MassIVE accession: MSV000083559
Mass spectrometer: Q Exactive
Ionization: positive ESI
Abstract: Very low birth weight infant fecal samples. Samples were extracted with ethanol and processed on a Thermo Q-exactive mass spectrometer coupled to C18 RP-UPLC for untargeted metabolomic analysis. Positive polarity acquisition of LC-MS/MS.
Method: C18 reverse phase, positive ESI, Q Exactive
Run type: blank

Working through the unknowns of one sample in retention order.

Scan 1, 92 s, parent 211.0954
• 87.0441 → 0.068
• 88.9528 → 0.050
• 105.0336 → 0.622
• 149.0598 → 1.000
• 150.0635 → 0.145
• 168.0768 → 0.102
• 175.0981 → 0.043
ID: [M+H]+ of C11H14O4; a weak lead is 2-(2-Hydroxyethoxy)ethyl benzoate, O=C(OCCOCCO)c1ccccc1 or something close to it. Class: Benzene and substituted derivatives. Confidence 0.52.
Peak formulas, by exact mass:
- 87.0441 C4H7O2+
- 105.0336 C7H5O+
- 149.0598 C9H9O2+
Structure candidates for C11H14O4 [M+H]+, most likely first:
- 2-(2-Hydroxyethoxy)ethyl benzoate, O=C(OCCOCCO)c1ccccc1: 0.43
- not listed: 0.57

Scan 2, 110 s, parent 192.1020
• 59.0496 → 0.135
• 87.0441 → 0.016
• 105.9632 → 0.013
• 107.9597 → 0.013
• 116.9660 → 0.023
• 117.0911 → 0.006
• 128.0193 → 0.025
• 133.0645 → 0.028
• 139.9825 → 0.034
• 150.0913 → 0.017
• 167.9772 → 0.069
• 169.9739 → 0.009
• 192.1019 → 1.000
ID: Tentative composition C11H14NO2+. Confidence 0.50.
Peak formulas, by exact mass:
- 59.0496 C3H7O+
- 87.0441 C4H7O2+
- 133.0645 C9H9O+
- 150.0913 C9H12NO+
- 192.1019 precursor

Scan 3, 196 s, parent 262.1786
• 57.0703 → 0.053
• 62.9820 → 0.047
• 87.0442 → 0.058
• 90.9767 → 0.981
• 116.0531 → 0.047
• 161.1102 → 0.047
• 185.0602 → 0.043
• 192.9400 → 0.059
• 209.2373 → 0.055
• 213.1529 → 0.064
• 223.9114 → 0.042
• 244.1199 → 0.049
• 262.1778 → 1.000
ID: The ion is C14H25NNaO2+. This ion alone may not settle the call.

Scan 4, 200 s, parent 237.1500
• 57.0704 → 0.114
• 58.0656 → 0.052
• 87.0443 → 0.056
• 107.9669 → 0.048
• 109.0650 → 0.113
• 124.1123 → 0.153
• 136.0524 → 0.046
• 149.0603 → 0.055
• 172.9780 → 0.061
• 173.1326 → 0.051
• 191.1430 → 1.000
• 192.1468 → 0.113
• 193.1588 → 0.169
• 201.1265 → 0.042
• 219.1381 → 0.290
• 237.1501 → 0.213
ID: Likely formula C14H20O3 ([M+H]+, ion C14H21O3+). Confidence 0.73.
Peak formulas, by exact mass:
- 57.0704 C4H9+
- 87.0443 C4H7O2+
- 109.0650 C7H9O+
- 149.0603 C9H9O2+
- 173.1326 C13H17+
- 191.1430 C13H19O+
- 193.1588 C13H21O+
- 201.1265 C14H17O+
- 219.1381 C14H19O2+
- 237.1501 precursor

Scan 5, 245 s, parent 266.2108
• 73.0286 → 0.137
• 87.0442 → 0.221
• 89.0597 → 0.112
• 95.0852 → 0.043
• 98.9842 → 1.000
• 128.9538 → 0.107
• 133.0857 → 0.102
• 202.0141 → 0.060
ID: By mass alone: 89.0597 C4H9O2+, 87.0442 C4H7O2+, 73.0286 C3H5O2+.

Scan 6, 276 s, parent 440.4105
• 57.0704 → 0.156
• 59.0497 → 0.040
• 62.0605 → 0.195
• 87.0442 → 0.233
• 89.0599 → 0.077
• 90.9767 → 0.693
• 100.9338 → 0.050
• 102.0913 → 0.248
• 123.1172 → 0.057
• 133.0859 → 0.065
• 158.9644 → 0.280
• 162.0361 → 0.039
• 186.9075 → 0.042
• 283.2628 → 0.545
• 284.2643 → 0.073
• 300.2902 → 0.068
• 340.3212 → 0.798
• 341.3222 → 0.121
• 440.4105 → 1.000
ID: Likely formula C27H53NO3 ([M+H]+, ion C27H54NO3+). Confidence 0.81.
Peak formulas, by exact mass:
- 57.0704 C4H9+
- 59.0497 C3H7O+
- 62.0605 C2H8NO+
- 87.0442 C4H7O2+
- 102.0913 C5H12NO+
- 123.1172 C9H15+
- 283.2628 C18H35O2+
- 300.2902 C18H38NO2+
- 340.3212 C21H42NO2+
- 440.4105 precursor
Structure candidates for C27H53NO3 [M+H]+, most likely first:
- CCCCCCCCCCCCCCCC(=O)OCCN1C(C)(C)CC(O)CC1(C)C (in silico): 0.13
- not listed: 0.87

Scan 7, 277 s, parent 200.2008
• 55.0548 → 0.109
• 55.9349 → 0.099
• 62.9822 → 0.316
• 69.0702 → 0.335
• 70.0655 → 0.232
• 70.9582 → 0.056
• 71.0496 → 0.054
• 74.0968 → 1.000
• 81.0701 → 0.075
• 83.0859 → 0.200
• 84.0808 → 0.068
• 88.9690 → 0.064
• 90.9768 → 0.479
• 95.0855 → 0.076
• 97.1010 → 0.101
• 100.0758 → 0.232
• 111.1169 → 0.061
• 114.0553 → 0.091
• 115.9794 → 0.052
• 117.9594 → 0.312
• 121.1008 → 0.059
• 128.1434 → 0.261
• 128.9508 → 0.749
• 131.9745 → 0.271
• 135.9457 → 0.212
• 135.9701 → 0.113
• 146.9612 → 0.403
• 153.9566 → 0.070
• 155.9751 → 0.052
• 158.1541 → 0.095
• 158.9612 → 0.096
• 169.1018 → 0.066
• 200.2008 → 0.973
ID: The ion is C12H26NO+.

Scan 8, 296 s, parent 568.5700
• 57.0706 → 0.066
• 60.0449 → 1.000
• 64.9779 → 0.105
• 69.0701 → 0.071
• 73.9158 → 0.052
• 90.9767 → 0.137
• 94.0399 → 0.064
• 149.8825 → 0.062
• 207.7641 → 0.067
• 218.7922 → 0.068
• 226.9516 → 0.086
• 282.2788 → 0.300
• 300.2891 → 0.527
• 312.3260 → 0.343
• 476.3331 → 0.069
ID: Tentative composition C36H74NO3+. Confidence 0.67.
Peak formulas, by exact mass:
- 57.0706 C4H9+
- 60.0449 C2H6NO+
- 69.0701 C5H9+
- 282.2788 C18H36NO+
- 300.2891 C18H38NO2+
- 312.3260 C20H42NO+

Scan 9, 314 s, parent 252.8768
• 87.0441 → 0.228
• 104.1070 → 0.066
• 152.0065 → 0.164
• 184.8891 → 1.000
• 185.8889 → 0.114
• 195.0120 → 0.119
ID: Not annotated.

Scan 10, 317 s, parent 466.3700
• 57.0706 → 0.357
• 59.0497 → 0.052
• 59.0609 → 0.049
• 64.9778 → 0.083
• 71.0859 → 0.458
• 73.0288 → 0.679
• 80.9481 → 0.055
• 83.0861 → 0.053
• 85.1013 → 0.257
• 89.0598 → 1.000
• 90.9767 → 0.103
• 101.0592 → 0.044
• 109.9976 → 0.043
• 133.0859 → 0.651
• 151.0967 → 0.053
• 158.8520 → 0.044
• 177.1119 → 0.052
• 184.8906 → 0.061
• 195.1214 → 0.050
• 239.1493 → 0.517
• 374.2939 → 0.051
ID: By mass alone: 89.0598 C4H9O2+, 85.1013 C6H13+, 83.0861 C6H11+, 73.0288 C3H5O2+, 71.0859 C5H11+, 59.0497 C3H7O+, 57.0706 C4H9+. Commonly read as 89.0598 (polyethylene glycol unit), though other structures fit.

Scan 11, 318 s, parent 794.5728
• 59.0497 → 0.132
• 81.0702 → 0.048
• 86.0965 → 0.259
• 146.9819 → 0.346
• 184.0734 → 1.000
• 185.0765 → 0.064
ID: Tentative composition C45H81NO8P+.
Peak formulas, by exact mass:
- 59.0497 C3H7O+
- 81.0702 C6H9+
- 86.0965 C5H12N+
- 184.0734 C5H15NO4P+

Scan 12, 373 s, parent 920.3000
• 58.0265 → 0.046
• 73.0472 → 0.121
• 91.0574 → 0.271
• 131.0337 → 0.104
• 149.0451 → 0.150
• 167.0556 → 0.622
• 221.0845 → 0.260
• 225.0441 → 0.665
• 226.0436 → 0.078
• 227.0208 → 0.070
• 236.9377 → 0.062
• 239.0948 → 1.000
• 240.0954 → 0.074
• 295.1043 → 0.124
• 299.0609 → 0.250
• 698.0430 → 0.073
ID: Likely siloxane background ion. Confidence 0.95.

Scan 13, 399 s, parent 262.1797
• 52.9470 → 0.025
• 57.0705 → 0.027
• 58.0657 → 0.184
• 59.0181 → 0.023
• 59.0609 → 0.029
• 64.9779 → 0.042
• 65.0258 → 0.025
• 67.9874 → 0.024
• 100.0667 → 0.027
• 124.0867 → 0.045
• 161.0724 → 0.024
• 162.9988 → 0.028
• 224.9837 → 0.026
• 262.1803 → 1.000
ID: Tentative composition C16H24NO2+.

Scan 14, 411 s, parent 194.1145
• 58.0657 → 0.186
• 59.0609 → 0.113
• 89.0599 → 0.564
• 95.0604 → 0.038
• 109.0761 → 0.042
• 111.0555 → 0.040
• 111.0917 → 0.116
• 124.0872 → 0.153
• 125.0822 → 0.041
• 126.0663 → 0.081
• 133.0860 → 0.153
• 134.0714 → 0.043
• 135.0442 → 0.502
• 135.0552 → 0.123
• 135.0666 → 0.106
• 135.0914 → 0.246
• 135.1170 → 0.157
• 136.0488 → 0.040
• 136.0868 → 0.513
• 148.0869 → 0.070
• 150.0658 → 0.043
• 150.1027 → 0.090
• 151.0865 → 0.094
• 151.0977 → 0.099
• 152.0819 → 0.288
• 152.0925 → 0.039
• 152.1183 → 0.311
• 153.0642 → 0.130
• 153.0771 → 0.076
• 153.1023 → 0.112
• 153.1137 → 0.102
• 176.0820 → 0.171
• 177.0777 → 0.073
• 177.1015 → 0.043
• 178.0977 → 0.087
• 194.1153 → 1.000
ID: By mass alone: 152.1183 C8H14N3+, 152.0819 C7H10N3O+, 150.1027 C8H12N3+, 148.0869 C8H10N3+, 136.0868 C7H10N3+, 135.1170 C10H15+, 135.0914 C8H11N2+, 134.0714 C7H8N3+, 126.0663 C5H8N3O+, 125.0822 C5H9N4+, 89.0599 C4H9O2+, 59.0609 C2H7N2+, 58.0657 C3H8N+. Commonly read as 89.0599 (polyethylene glycol unit), though other structures fit.

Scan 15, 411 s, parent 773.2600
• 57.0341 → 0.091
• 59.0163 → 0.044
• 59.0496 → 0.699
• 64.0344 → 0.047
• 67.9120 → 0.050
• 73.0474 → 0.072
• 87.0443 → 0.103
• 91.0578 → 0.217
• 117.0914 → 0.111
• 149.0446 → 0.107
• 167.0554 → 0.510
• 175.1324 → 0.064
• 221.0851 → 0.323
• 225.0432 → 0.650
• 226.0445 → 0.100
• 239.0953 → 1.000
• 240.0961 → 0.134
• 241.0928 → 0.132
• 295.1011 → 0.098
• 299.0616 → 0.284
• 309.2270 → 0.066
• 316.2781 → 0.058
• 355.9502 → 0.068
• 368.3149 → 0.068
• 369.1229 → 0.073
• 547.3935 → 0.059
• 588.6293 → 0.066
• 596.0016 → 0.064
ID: By mass alone: 117.0914 C6H13O2+, 87.0443 C4H7O2+, 59.0496 C3H7O+, 57.0341 C3H5O+.

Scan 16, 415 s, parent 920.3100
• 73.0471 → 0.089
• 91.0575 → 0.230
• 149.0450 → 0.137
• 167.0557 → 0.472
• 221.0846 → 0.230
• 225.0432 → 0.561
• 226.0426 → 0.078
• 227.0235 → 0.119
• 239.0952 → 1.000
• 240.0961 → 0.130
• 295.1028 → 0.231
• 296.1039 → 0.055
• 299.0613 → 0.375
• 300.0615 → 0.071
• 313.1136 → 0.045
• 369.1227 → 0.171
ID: Likely siloxane background ion. Confidence 0.95.
